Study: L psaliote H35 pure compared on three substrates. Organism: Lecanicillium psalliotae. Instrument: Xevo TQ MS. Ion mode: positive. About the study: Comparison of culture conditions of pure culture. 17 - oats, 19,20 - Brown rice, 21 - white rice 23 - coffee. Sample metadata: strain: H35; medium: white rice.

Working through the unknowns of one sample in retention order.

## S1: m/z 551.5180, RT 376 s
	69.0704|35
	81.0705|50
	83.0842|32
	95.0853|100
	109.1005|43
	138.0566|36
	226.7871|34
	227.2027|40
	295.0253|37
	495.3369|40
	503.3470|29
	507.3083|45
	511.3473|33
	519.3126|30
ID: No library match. No formula scored well. Fragments with one fitting formula: 95.0853 C7H11+, 81.0705 C6H9+, 69.0704 C5H9+.

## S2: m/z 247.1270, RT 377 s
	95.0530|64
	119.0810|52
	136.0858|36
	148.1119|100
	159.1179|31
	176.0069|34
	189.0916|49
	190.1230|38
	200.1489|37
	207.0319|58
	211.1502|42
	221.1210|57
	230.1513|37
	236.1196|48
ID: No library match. No formula scored well. Neutral losses: HCl to 211.1502. Fragments with one fitting formula: 159.1179 C12H15+, 148.1119 C10H14N+.

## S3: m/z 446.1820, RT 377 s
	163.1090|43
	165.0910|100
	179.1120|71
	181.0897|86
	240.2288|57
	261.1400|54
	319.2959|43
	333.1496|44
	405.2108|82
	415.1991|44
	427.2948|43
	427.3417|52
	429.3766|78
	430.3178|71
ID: Ion formula probably C23H28NO8+.

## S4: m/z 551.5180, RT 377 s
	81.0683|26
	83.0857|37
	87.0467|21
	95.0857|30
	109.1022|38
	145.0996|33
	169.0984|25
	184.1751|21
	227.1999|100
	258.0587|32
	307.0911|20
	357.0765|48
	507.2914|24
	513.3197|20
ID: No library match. No formula scored well. Fragments with one fitting formula: 95.0857 C7H11+, 83.0857 C6H11+.

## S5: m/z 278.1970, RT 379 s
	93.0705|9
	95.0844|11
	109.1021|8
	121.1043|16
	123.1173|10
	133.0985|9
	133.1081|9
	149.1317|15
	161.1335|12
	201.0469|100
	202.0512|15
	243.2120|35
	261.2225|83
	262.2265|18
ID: Ion formula probably C13H28NO5+. The call may need more than this one scan. Some main peaks are unassigned, so the spectrum may be mixed.

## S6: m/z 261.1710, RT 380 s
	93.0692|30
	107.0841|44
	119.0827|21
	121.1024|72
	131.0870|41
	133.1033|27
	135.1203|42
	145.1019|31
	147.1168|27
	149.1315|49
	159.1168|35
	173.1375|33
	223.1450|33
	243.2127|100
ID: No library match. No formula scored well.

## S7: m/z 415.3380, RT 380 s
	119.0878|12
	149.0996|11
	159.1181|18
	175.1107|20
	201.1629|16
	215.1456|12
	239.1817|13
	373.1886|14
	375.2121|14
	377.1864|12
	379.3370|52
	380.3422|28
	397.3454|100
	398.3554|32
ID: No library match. No formula scored well.

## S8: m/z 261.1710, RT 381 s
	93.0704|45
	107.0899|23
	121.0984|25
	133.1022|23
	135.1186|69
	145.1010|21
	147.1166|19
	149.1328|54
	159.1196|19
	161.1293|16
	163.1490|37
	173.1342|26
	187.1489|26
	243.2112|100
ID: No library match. No formula scored well.

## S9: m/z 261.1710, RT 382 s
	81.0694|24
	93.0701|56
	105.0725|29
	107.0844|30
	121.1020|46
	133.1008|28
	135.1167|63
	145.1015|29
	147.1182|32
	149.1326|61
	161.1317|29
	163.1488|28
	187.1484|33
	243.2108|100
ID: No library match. No formula scored well. Fragments with one fitting formula: 81.0694 C6H9+.

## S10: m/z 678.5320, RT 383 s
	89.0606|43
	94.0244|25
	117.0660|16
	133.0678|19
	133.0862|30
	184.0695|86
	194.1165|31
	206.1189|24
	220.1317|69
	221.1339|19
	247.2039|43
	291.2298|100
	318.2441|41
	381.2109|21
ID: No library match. No formula scored well. Fragments with one fitting formula: 133.0862 C6H13O3+, 117.0660 C4H9N2O2+, 89.0606 C4H9O2+.

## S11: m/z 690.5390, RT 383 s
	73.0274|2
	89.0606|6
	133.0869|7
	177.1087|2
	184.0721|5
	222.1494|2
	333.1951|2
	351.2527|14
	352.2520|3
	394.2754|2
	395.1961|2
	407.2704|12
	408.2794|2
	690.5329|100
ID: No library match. No formula scored well. Fragments with one fitting formula: 133.0869 C6H13O3+, 89.0606 C4H9O2+.

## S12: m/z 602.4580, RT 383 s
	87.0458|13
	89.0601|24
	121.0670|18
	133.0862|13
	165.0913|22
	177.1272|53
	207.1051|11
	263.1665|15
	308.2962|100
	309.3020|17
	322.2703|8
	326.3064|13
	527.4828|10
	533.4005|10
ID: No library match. No formula scored well. Fragments with one fitting formula: 133.0862 C6H13O3+, 89.0601 C4H9O2+.

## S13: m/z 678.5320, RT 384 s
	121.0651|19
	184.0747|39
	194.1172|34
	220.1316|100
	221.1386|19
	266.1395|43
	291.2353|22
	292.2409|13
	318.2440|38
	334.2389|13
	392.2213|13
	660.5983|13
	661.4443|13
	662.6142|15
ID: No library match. No formula scored well. Fragments with one fitting formula: 121.0651 C8H9O+.

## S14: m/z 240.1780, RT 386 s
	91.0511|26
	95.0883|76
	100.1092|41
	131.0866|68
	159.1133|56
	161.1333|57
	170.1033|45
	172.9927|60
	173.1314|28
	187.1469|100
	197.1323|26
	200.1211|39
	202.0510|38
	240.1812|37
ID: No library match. No formula scored well.

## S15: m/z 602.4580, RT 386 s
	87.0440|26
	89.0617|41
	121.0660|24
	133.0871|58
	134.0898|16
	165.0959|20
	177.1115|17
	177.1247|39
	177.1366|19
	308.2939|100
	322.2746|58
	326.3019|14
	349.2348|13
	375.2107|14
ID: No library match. No formula scored well. Fragments with one fitting formula: 87.0440 C4H7O2+.

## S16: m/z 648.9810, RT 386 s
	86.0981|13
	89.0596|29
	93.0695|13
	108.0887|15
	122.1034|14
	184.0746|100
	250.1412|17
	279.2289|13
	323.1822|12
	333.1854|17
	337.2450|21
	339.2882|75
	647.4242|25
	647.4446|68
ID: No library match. No formula scored well. Fragments with one fitting formula: 93.0695 C7H9+, 89.0596 C4H9O2+.

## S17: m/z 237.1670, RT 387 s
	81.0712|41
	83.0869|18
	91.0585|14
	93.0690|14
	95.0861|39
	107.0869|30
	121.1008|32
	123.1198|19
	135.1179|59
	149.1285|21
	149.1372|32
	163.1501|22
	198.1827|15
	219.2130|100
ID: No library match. No formula scored well. Fragments with one fitting formula: 121.1008 C9H13+, 95.0861 C7H11+.

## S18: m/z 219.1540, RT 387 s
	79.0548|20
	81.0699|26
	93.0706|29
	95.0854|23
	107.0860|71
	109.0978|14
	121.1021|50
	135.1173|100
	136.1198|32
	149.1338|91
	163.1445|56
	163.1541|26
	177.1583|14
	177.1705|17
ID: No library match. No formula scored well.

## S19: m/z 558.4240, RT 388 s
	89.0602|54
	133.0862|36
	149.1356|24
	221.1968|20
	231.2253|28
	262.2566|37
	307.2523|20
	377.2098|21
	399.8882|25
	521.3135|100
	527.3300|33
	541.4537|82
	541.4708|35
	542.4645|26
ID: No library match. No formula scored well. Fragments with one fitting formula: 133.0862 C6H13O3+, 89.0602 C4H9O2+.

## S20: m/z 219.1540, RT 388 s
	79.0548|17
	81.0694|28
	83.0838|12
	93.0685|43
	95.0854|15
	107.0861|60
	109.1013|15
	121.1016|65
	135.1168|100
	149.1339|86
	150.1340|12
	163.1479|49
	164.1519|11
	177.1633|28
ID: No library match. No formula scored well.

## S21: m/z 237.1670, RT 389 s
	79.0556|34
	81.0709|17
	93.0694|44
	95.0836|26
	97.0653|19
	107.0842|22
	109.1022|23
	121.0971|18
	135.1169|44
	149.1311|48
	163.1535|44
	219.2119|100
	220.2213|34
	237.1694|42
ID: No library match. No formula scored well. Fragments with one fitting formula: 135.1169 C10H15+, 109.1022 C8H13+, 93.0694 C7H9+.

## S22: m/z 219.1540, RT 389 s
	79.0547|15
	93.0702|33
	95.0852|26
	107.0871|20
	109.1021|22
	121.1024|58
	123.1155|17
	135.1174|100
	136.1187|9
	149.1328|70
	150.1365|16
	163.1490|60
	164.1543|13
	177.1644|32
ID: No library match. No formula scored well.

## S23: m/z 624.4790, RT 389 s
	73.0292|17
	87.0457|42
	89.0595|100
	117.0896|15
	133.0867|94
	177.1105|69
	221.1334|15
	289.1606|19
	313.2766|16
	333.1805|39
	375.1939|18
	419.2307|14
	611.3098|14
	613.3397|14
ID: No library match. No formula scored well. Fragments with one fitting formula: 133.0867 C6H13O3+, 89.0595 C4H9O2+, 73.0292 C3H5O2+.

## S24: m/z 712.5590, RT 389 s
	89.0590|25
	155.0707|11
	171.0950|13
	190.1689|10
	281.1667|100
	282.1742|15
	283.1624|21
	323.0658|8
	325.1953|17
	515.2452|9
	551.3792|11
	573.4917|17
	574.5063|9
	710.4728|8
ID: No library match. No formula scored well. Fragments with one fitting formula: 155.0707 C8H11O3+.

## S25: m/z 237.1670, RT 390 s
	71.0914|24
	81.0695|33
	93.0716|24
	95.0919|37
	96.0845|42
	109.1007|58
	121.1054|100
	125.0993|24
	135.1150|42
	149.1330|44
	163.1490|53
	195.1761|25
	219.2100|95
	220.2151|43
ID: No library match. No formula scored well. Fragments with one fitting formula: 163.1490 C12H19+, 149.1330 C11H17+, 109.1007 C8H13+, 81.0695 C6H9+.

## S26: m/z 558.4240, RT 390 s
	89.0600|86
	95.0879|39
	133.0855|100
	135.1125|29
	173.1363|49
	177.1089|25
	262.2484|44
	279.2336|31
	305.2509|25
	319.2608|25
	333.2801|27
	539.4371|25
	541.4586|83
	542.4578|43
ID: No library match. No formula scored well. Fragments with one fitting formula: 135.1125 C5H15N2O2+, 89.0600 C4H9O2+.

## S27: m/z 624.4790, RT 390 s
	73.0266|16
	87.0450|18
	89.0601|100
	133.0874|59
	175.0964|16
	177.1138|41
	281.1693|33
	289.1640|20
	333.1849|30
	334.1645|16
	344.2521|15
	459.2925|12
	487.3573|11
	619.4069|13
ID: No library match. No formula scored well. Fragments with one fitting formula: 89.0601 C4H9O2+, 87.0450 C4H7O2+.

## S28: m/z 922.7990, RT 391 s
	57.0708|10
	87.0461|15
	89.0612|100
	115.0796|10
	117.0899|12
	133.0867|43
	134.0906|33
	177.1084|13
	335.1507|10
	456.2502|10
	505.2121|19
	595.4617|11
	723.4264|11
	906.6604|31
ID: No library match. No formula scored well. Fragments with one fitting formula: 133.0867 C6H13O3+.

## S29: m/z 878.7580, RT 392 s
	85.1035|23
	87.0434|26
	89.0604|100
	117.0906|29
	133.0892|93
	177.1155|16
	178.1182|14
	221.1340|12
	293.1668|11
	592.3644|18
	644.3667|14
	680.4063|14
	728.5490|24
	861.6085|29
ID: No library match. No formula scored well. Fragments with one fitting formula: 89.0604 C4H9O2+.
